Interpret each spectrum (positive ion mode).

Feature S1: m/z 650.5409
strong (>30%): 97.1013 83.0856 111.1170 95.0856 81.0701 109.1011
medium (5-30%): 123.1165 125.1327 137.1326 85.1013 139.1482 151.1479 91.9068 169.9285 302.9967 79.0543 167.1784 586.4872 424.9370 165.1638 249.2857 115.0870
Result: Fragments with one fitting formula: 165.1638 C12H21+, 151.1479 C11H19+, 139.1482 C10H19+, 137.1326 C10H17+, 125.1327 C9H17+, 115.0870 C5H11N2O+, 111.1170 C8H15+, 109.1011 C8H13+, 97.1013 C7H13+, 95.0856 C7H11+, 85.1013 C6H13+, 83.0856 C6H11+, 81.0701 C6H9+, 79.0543 C6H7+. tR 11.3 min.

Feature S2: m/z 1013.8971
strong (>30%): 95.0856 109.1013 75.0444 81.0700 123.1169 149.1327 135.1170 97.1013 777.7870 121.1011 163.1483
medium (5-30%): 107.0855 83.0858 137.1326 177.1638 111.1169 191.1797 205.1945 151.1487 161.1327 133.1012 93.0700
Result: Fragments with one fitting formula: 163.1483 C12H19+, 161.1327 C12H17+, 151.1487 C11H19+, 149.1327 C11H17+, 137.1326 C10H17+, 135.1170 C10H15+, 133.1012 C10H13+, 111.1169 C8H15+, 109.1013 C8H13+, 107.0855 C8H11+, 97.1013 C7H13+, 95.0856 C7H11+, 93.0700 C7H9+, 83.0858 C6H11+, 81.0700 C6H9+, 75.0444 C3H7O2+. tR 11.4 min.

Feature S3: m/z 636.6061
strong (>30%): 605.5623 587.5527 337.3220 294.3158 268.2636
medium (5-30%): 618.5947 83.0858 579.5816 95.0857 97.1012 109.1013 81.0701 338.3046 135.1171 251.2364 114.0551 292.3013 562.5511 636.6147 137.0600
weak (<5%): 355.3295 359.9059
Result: Mass differences fit H2O to 618.5947, CH5N to 605.5623. Ranked ion formulas (unconfirmed): C39H78N3O3+, score 0.55. The first would be C39H77N3O3 as [M+H]+. If C39H78N3O3+: assigned ions: 618.5947 C39H76N3O2+, 605.5623 C38H73N2O3+, 587.5527 C38H71N2O2+, 579.5816 C37H75N2O2+, 338.3046 C21H40NO2+, 337.3220 C21H41N2O+, 294.3158 C20H40N+, 292.3013 C20H38N+, 268.2636 C17H34NO+, 251.2364 C17H31O+, 137.0600 C8H9O2+, 135.1171 C10H15+, 114.0551 C5H8NO2+, 109.1013 C8H13+, 97.1012 C7H13+, 95.0857 C7H11+, 83.0858 C6H11+, 81.0701 C6H9+. tR 11.9 min.

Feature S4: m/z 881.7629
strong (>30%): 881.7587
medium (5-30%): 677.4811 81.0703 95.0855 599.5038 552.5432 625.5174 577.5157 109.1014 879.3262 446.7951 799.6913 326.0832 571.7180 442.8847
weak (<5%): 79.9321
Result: Fragments with one fitting formula: 109.1014 C8H13+, 95.0855 C7H11+, 81.0703 C6H9+. tR 12.0 min.

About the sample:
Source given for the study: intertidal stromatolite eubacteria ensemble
Instrument: Q Exactive
Preparation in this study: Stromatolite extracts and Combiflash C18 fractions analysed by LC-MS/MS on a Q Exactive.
Setting: intertidal pool
Study: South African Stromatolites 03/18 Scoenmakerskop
